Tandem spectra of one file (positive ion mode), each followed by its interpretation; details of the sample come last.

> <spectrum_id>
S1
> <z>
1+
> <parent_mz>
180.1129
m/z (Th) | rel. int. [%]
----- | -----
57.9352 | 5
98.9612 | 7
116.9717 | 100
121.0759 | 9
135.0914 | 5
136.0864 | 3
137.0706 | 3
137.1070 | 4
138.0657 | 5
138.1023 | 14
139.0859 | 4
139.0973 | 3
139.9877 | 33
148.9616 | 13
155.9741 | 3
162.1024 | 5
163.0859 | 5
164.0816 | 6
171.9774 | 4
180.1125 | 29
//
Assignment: Ion formula probably C9H14N3O+. A better scan would help confirm this. Much of the strong signal is not assigned to this ion. Elutes at 11.7 min.

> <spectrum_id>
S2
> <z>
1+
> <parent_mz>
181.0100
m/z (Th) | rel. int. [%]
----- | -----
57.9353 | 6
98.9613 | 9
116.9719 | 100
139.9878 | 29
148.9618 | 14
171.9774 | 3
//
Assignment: Likely inorganic or metal-containing ion. Elutes at 11.5 min.

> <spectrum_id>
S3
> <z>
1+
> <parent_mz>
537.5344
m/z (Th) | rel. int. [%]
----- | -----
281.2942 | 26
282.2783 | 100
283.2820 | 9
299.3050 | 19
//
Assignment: Tentatively N-[2-(hexadecanoylamino)ethyl]hexadecanamide, CCCCCCCCCCCCCCCC(=O)NCCNC(=O)CCCCCCCCCCCCCCC or a related isomer (C34H68N2O2, [M+H]+). Elutes at 11.8 min.
Fragment ions: 299.3050: C18H39N2O+ | 282.2783: C18H36NO+ | 281.2942: C18H37N2+
Candidates for C34H68N2O2 [M+H]+, with the chance of each: N-[2-(hexadecanoylamino)ethyl]hexadecanamide, CCCCCCCCCCCCCCCC(=O)NCCNC(=O)CCCCCCCCCCCCCCC (0.68) | other (0.32)

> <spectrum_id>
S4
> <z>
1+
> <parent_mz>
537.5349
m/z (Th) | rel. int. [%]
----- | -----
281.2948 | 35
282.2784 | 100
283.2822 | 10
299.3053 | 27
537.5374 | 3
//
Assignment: Tentatively N-[2-(hexadecanoylamino)ethyl]hexadecanamide, CCCCCCCCCCCCCCCC(=O)NCCNC(=O)CCCCCCCCCCCCCCC or a related isomer (C34H68N2O2, [M+H]+). Elutes at 11.4 min.
Fragment ions: 537.5374: C34H69N2O2+ precursor | 299.3053: C18H39N2O+ | 282.2784: C18H36NO+ | 281.2948: C18H37N2+
Candidates for C34H68N2O2 [M+H]+, with the chance of each: N-[2-(hexadecanoylamino)ethyl]hexadecanamide, CCCCCCCCCCCCCCCC(=O)NCCNC(=O)CCCCCCCCCCCCCCC (0.68) | other (0.32)

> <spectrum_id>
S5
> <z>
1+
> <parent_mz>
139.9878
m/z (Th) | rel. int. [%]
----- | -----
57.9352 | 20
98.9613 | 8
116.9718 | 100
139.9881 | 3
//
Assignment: Likely inorganic or metal-containing ion. Elutes at 11.2 min.

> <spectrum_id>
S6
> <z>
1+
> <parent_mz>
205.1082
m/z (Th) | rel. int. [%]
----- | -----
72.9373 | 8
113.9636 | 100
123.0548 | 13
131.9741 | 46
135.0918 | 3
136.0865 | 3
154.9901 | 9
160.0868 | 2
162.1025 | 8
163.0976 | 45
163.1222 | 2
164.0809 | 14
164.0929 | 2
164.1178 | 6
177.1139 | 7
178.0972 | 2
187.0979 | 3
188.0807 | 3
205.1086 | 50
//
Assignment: Composition C10H13N4O+; not identified further. Another ion of the same compound would help confirm this. Elutes at 11.7 min.

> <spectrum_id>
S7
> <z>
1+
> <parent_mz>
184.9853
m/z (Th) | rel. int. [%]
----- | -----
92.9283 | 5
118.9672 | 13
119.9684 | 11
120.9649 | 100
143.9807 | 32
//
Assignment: Likely inorganic or metal-containing ion. Elutes at 11.4 min.

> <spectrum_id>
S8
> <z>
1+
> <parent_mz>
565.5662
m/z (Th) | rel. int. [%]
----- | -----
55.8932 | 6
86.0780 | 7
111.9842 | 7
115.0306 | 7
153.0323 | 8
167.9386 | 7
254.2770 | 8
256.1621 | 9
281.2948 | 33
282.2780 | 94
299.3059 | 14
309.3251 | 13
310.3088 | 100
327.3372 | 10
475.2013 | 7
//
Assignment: Composition C36H73N2O2+; not identified further. Elutes at 11.7 min.
Fragment ions: 327.3372: C20H43N2O+ | 309.3251: C20H41N2+ | 299.3059: C18H39N2O+ | 282.2780: C18H36NO+ | 281.2948: C18H37N2+

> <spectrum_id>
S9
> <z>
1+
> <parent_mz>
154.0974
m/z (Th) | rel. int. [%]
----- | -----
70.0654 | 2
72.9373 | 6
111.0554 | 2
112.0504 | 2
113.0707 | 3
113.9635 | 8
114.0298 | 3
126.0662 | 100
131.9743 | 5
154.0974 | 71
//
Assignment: C7H12N3O+; most likely C7H11N3O as [M+H]+. No structure assigned. Elutes at 11.7 min.
Fragment ions: 154.0974: C7H12N3O+ precursor | 126.0662: C5H8N3O+ (C2H4 lost)
Candidates for C7H11N3O [M+H]+, with the chance of each: 4-ethoxy-6-methylpyrimidin-2-amine, CCOc1cc(C)nc(N)n1 (0.12) | other (0.88)

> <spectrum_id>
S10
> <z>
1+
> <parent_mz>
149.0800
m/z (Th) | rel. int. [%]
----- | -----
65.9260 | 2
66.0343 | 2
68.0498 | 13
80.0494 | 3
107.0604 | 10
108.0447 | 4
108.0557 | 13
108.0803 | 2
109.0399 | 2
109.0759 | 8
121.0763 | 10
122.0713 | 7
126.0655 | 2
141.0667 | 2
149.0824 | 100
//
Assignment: Fragments with one fitting formula: 80.0494 C5H6N+, 68.0498 C4H6N+, 66.0343 C4H4N+. No confident formula. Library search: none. Elutes at 11.7 min.

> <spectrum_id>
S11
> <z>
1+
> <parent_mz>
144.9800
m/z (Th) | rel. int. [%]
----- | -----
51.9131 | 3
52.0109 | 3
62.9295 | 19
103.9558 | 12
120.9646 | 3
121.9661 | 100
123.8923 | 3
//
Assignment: Likely inorganic or metal-containing ion. A better scan would help confirm this. Elutes at 11.5 min.

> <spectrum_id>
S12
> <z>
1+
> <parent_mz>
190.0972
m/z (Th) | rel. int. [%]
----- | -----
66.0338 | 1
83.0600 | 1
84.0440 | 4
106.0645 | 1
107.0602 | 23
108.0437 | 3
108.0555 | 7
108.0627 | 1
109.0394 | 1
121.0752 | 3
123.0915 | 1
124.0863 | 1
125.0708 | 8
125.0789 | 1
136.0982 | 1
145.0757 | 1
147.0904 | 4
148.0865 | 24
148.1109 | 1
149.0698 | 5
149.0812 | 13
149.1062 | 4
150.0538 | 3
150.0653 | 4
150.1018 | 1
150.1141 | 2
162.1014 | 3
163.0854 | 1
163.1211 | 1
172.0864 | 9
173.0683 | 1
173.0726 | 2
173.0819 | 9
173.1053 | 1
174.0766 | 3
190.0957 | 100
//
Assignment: Mass differences fit H2O to 172.0864, CO to 162.1014, C2H2O to 148.0865, HNCO to 147.0904. Fragments with one fitting formula: 172.0864 C10H10N3+, 148.0865 C8H10N3+, 108.0555 C5H6N3+, 107.0602 C6H7N2+, 84.0440 C4H6NO+, 83.0600 C4H7N2+, 66.0338 C4H4N+. Possible markers: 84.0440 (glutamate or glutamine fragment). No confident formula. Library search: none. Elutes at 11.8 min.

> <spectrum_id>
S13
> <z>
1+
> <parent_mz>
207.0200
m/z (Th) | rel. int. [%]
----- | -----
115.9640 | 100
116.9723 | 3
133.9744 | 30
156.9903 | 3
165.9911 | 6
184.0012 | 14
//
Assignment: Likely inorganic or metal-containing ion. A better scan would help confirm this. Elutes at 11.7 min.

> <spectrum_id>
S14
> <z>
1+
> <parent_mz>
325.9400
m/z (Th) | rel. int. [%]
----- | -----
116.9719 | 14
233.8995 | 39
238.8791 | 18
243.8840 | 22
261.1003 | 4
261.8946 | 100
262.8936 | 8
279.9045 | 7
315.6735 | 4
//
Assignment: Likely inorganic or metal-containing ion. Elutes at 11.7 min.

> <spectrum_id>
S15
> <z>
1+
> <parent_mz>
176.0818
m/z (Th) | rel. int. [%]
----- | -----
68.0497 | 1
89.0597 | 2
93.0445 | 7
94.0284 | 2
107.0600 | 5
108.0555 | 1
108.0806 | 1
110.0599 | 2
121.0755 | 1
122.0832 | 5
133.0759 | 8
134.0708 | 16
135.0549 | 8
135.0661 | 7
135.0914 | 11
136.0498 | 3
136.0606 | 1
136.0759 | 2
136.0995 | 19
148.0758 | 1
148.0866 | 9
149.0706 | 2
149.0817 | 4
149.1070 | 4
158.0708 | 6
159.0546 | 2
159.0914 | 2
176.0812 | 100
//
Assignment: Composition C9H10N3O+; not identified further. Elutes at 11.7 min.
Fragment ions: 176.0812: C9H10N3O+ precursor | 159.0546: C9H7N2O+ (NH3 lost) | 158.0708: C9H8N3+ (H2O lost) | 149.0706: C8H9N2O+ (HCN lost) | 148.0866: C8H10N3+ (CO lost) | 136.0759: C8H10NO+ (CN2 lost) | 136.0498: C6H6N3O+ (C3H4 lost) | 135.0549: C7H7N2O+ (C2H3N lost) | 134.0708: C7H8N3+ (C2H2O lost) | 133.0759: C8H9N2+ (HNCO lost) | 122.0832: C7H10N2+• | 121.0755: C7H9N2+ (C2HNO lost) | 110.0599: C6H8NO+ (C3H2N2 lost) | 108.0806: C7H10N+ (C2N2O lost) | 108.0555: C5H6N3+ (C4H4O lost) | 107.0600: C6H7N2+ (C3H3NO lost) | 94.0284: C5H4NO+ (C4H6N2 lost) | 93.0445: C5H5N2+ (C4H5NO lost) | 68.0497: C4H6N+ (C5H4N2O lost)

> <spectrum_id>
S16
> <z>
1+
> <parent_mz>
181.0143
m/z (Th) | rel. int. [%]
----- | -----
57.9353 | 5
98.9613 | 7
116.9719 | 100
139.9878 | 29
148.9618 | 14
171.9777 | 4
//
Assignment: Likely inorganic or metal-containing ion. Elutes at 11.3 min.

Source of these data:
Species: Rattus
MS platform: Q Exactive
Preparation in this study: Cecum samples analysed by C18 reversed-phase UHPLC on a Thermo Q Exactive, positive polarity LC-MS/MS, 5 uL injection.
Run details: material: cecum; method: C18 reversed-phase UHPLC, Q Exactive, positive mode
Project: SEED - Rat Cecum
